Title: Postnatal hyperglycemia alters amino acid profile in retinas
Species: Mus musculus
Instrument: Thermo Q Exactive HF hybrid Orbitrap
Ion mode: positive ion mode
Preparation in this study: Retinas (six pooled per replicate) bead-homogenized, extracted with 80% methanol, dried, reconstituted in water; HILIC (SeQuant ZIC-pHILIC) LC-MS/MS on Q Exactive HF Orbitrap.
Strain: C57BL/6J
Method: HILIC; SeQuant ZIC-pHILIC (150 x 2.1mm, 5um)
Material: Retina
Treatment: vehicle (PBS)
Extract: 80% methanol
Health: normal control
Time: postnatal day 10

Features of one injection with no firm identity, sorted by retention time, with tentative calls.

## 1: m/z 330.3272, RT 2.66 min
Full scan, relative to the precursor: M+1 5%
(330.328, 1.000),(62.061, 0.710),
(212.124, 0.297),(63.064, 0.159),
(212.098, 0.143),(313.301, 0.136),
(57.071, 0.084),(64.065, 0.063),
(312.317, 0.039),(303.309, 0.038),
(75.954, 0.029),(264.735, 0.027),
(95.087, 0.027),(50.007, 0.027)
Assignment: Precursor loses NH3 to 313.301. Fragments with one fitting formula: 62.061 C2H8NO+.

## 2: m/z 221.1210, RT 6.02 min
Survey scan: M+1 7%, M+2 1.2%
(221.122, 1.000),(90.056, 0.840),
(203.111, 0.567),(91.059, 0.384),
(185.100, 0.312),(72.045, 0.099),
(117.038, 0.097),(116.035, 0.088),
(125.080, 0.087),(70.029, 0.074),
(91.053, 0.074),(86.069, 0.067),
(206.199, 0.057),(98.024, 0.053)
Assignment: Precursor loses H2O to 203.111, 2 H2O to 185.100.

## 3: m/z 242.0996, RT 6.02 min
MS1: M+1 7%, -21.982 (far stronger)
(242.100, 1.000) "C9H17NNaO5+ (precursor)",(126.066, 0.058),
(112.037, 0.057) "C3H7NNaO2+",(224.089, 0.050),
(153.052, 0.044) "C6H10NaO3+",(186.936, 0.022),
(226.183, 0.020),(62.028, 0.014),
(149.996, 0.014)
Assignment: Tentatively pantothenic acid, CC(C)(CO)C(O)C(=O)NCCC(=O)O (C9H17NO5, [M+Na]+). Confidence 0.66.
Candidates for C9H17NO5 [M+Na]+, with the chance of each: pantothenic acid, CC(C)(CO)C(O)C(=O)NCCC(=O)O (0.66); CC(C)(CO)C(O)C(=O)OCCC(N)=O (0.05); 3-[(2,4-dihydroxy-4-methylpentanoyl)amino]propanoic acid, CC(C)(O)CC(O)C(=O)NCCC(=O)O (0.04); none of these (0.25)

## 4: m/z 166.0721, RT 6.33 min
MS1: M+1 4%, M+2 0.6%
(166.072, 1.000) "C6H8N5O+ (precursor)",(149.046, 0.114) "C6H5N4O+",
(124.051, 0.074) "C5H6N3O+",(124.087, 0.031),
(120.081, 0.029),(107.024, 0.018) "C5H3N2O+",
(142.061, 0.016),(96.056, 0.014) "C4H6N3+",
(69.045, 0.014) "C3H5N2+",(133.846, 0.011),
(122.090, 0.010),(80.948, 0.010),
(68.078, 0.010)
Assignment: Tentatively 7-MeG, Cn1cnc2nc(N)nc(O)c21 (C6H7N5O, [M+H]+). Class: Imidazopyrimidines. Confidence 0.66.
Candidates for C6H7N5O [M+H]+, with the chance of each: 7-MeG, Cn1cnc2nc(N)nc(O)c21 (0.66); 9-Methylguanine, Cn1cnc2c(O)nc(N)nc21 (0.06); none of these (0.28)

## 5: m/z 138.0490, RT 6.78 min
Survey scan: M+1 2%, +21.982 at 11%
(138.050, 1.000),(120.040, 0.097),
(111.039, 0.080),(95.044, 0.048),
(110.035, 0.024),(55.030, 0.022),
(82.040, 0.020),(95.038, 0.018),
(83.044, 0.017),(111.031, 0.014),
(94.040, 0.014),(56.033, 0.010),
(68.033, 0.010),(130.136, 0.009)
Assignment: Precursor loses H2O to 120.040, HCN to 111.039, HNCO to 95.044.

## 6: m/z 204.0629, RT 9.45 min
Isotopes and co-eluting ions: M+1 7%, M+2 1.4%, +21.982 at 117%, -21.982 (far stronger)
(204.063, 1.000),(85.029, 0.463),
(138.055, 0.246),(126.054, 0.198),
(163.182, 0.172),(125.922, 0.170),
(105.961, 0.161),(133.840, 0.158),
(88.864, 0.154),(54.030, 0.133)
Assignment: Composition C9H11NNaO3+; not identified further. This ion alone may not settle the call.

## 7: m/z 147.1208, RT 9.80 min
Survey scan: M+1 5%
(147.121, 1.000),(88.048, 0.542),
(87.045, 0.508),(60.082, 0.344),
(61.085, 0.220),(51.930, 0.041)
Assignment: Composition C7H16NO2+; not identified further. The selected precursor is its M+1 isotope peak. Confidence 0.98.

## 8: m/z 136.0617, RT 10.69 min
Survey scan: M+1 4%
(136.062, 1.000) "C5H6N5+ (precursor)",(119.035, 0.088) "C5H3N4+",
(52.424, 0.021),(71.687, 0.019)
Assignment: Composition C5H6N5+; not identified further. Class: Imidazopyrimidines. A better scan would help confirm this. Confidence 0.98.

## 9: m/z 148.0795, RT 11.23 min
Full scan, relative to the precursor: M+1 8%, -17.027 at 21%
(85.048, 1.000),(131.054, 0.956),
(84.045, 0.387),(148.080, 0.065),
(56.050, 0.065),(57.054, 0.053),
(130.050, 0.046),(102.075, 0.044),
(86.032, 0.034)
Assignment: Composition C5H11N2O3+; not identified further. The selected precursor is its M+1 isotope peak.

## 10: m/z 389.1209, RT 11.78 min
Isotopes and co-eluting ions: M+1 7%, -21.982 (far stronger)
(206.055, 1.000) "C5H14NNaO4P+",(389.121, 0.824) "C10H28N2NaO8P2+ (precursor)",
(104.107, 0.561) "C5H14NO+ choline",(146.982, 0.200),
(212.262, 0.145),(86.097, 0.121) "C5H12N+",
(71.074, 0.049),(60.082, 0.029)
Assignment: [2M+Na]+ of C5H14NO4P, probably Phosphocholine, C[N+](C)(C)CCOP(=O)([O-])O. This ion alone may not settle the call. Confidence 0.79.
